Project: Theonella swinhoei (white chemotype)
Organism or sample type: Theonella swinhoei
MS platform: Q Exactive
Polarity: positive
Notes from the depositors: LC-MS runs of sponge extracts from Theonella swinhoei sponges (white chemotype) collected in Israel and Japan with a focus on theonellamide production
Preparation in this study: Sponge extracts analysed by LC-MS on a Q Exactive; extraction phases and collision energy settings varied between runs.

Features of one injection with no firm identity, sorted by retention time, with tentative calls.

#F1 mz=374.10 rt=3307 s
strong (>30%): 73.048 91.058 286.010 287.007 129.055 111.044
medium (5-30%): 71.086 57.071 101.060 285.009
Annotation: Fragments with one fitting formula: 129.055 C6H9O3+, 111.044 C6H7O2+, 101.060 C5H9O2+, 71.086 C5H11+, 57.071 C4H9+.

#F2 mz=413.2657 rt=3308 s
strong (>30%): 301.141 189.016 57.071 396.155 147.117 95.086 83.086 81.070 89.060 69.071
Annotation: Fragments with one fitting formula: 95.086 C7H11+, 89.060 C4H9O2+, 83.086 C6H11+, 81.070 C6H9+, 69.071 C5H9+, 57.071 C4H9+.

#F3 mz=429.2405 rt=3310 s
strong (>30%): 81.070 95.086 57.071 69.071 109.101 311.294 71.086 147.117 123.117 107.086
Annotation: Fragments with one fitting formula: 123.117 C9H15+, 109.101 C8H13+, 107.086 C8H11+, 95.086 C7H11+, 81.070 C6H9+, 71.086 C5H11+, 69.071 C5H9+, 57.071 C4H9+.

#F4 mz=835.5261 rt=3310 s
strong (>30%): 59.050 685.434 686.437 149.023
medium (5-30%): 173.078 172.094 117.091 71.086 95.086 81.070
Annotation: Fragments with one fitting formula: 117.091 C6H13O2+, 95.086 C7H11+, 81.070 C6H9+, 71.086 C5H11+, 59.050 C3H7O+.

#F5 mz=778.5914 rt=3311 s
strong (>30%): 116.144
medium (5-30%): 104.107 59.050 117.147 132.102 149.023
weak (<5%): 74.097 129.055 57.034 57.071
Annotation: Fragments with one fitting formula: 116.144 C7H18N+, 104.107 C5H14NO+, 59.050 C3H7O+.

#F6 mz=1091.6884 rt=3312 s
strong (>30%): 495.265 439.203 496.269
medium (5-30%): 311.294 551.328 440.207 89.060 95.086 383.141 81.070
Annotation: Fragments with one fitting formula: 95.086 C7H11+, 89.060 C4H9O2+, 81.070 C6H9+.

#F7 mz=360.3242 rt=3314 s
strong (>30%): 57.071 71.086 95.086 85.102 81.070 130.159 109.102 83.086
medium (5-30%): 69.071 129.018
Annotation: Fragments with one fitting formula: 130.159 C8H20N+, 109.102 C8H13+, 95.086 C7H11+, 85.102 C6H13+, 83.086 C6H11+, 81.070 C6H9+, 71.086 C5H11+, 69.071 C5H9+, 57.071 C4H9+.

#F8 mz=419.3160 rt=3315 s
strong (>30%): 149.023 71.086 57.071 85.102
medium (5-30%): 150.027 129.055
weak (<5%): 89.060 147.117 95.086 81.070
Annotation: Fragments with one fitting formula: 129.055 C6H9O3+, 85.102 C6H13+, 71.086 C5H11+, 57.071 C4H9+. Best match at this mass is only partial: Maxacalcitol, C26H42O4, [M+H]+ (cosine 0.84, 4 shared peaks).

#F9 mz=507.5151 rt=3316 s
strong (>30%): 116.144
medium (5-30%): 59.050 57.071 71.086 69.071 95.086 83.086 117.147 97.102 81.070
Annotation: Fragments with one fitting formula: 116.144 C7H18N+, 97.102 C7H13+, 95.086 C7H11+, 83.086 C6H11+, 81.070 C6H9+, 71.086 C5H11+, 69.071 C5H9+, 59.050 C3H7O+, 57.071 C4H9+.

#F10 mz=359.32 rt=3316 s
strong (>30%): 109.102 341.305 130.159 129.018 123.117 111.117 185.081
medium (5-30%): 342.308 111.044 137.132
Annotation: Fragments with one fitting formula: 137.132 C10H17+, 130.159 C8H20N+, 123.117 C9H15+, 111.117 C8H15+, 111.044 C6H7O2+, 109.102 C8H13+.

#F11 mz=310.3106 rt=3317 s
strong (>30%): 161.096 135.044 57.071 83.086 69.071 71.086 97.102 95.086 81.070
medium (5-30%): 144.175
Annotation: Fragments with one fitting formula: 144.175 C9H22N+, 97.102 C7H13+, 95.086 C7H11+, 83.086 C6H11+, 81.070 C6H9+, 71.086 C5H11+, 69.071 C5H9+, 57.071 C4H9+.

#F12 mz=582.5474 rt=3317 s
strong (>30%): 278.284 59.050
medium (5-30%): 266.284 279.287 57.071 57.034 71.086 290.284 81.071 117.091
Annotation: Fragments with one fitting formula: 117.091 C6H13O2+, 81.071 C6H9+, 71.086 C5H11+, 59.050 C3H7O+, 57.071 C4H9+, 57.034 C3H5O+.

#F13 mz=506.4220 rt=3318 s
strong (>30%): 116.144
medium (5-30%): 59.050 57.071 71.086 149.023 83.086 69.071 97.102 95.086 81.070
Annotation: Fragments with one fitting formula: 116.144 C7H18N+, 97.102 C7H13+, 95.086 C7H11+, 83.086 C6H11+, 81.070 C6H9+, 71.086 C5H11+, 69.071 C5H9+, 59.050 C3H7O+, 57.071 C4H9+.

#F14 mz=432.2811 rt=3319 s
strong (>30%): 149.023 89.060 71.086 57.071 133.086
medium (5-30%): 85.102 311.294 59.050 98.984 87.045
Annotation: Fragments with one fitting formula: 89.060 C4H9O2+, 87.045 C4H7O2+, 85.102 C6H13+, 71.086 C5H11+, 59.050 C3H7O+, 57.071 C4H9+.

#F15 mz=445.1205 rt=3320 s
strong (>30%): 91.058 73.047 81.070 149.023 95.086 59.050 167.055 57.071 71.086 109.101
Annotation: Fragments with one fitting formula: 109.101 C8H13+, 95.086 C7H11+, 81.070 C6H9+, 71.086 C5H11+, 59.050 C3H7O+, 57.071 C4H9+.

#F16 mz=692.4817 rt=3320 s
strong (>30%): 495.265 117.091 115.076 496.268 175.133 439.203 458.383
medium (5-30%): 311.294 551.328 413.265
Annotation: Fragments with one fitting formula: 117.091 C6H13O2+, 115.076 C6H11O2+.

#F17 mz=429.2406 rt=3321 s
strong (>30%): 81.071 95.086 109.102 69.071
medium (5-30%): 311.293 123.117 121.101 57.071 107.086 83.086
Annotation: Fragments with one fitting formula: 123.117 C9H15+, 121.101 C9H13+, 109.102 C8H13+, 107.086 C8H11+, 95.086 C7H11+, 83.086 C6H11+, 81.071 C6H9+, 69.071 C5H9+, 57.071 C4H9+.

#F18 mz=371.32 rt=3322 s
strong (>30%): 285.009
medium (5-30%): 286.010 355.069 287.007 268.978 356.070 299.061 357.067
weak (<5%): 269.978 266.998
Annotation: Reads as siloxane background ion. This scan alone may not settle the call. Confidence 0.93.

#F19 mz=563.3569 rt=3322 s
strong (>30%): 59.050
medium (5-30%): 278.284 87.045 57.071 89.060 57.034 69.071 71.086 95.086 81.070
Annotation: Fragments with one fitting formula: 95.086 C7H11+, 89.060 C4H9O2+, 87.045 C4H7O2+, 81.070 C6H9+, 71.086 C5H11+, 69.071 C5H9+, 59.050 C3H7O+, 57.071 C4H9+, 57.034 C3H5O+.

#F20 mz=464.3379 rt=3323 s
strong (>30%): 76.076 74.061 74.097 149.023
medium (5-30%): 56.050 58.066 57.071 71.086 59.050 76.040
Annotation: Fragments with one fitting formula: 76.076 C3H10NO+, 76.040 C2H6NO2+, 74.097 C4H12N+, 74.061 C3H8NO+, 71.086 C5H11+, 59.050 C3H7O+, 58.066 C3H8N+, 57.071 C4H9+.

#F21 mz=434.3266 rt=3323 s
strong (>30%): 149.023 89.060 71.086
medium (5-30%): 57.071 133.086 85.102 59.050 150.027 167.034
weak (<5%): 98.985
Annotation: Fragments with one fitting formula: 89.060 C4H9O2+, 85.102 C6H13+, 71.086 C5H11+, 59.050 C3H7O+, 57.071 C4H9+.

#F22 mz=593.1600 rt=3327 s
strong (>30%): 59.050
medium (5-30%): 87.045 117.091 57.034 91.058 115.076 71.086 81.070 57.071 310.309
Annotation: Reads as siloxane background ion. This scan alone may not settle the call. Confidence 0.93.

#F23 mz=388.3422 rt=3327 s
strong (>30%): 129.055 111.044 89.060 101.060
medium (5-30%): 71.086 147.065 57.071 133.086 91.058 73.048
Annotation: Fragments with one fitting formula: 129.055 C6H9O3+, 111.044 C6H7O2+, 101.060 C5H9O2+, 89.060 C4H9O2+, 71.086 C5H11+, 57.071 C4H9+.

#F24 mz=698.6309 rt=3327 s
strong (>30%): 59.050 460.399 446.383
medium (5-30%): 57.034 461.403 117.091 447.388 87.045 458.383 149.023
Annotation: Fragments with one fitting formula: 117.091 C6H13O2+, 87.045 C4H7O2+, 59.050 C3H7O+, 57.034 C3H5O+.

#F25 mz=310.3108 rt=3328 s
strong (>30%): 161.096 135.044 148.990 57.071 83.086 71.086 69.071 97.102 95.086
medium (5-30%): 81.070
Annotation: Fragments with one fitting formula: 97.102 C7H13+, 95.086 C7H11+, 83.086 C6H11+, 81.070 C6H9+, 71.086 C5H11+, 69.071 C5H9+, 57.071 C4H9+.

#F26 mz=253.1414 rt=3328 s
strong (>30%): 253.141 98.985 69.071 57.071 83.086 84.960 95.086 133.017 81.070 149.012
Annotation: Fragments with one fitting formula: 95.086 C7H11+, 83.086 C6H11+, 81.070 C6H9+, 69.071 C5H9+, 57.071 C4H9+.

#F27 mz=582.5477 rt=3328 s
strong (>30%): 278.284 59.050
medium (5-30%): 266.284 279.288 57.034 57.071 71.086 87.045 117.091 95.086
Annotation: Fragments with one fitting formula: 117.091 C6H13O2+, 95.086 C7H11+, 87.045 C4H7O2+, 71.086 C5H11+, 59.050 C3H7O+, 57.071 C4H9+, 57.034 C3H5O+.

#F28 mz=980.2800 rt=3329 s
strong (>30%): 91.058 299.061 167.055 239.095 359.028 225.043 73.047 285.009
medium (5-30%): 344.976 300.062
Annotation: Reads as siloxane background ion. Confidence 0.95.

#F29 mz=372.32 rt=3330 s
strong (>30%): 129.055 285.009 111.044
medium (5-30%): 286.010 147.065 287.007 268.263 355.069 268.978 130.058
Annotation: Fragments with one fitting formula: 129.055 C6H9O3+, 111.044 C6H7O2+.

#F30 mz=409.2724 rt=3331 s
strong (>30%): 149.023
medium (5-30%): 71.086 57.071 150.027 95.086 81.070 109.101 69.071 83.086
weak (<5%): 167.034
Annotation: Fragments with one fitting formula: 109.101 C8H13+, 95.086 C7H11+, 83.086 C6H11+, 81.070 C6H9+, 71.086 C5H11+, 69.071 C5H9+, 57.071 C4H9+.

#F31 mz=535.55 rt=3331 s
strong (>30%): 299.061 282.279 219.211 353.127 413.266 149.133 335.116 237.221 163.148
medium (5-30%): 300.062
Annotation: Fragments with one fitting formula: 163.148 C12H19+, 149.133 C11H17+.

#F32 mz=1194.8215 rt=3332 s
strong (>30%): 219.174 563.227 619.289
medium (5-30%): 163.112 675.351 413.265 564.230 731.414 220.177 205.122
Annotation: No confident match or formula.

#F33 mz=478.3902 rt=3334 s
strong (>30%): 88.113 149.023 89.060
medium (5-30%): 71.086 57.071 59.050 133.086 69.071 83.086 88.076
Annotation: Fragments with one fitting formula: 89.060 C4H9O2+, 88.113 C5H14N+, 88.076 C4H10NO+, 83.086 C6H11+, 71.086 C5H11+, 69.071 C5H9+, 59.050 C3H7O+, 57.071 C4H9+.

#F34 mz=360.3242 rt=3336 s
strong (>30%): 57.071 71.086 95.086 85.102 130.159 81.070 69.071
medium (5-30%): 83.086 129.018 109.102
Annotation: Fragments with one fitting formula: 130.159 C8H20N+, 109.102 C8H13+, 95.086 C7H11+, 85.102 C6H13+, 83.086 C6H11+, 81.070 C6H9+, 71.086 C5H11+, 69.071 C5H9+, 57.071 C4H9+.
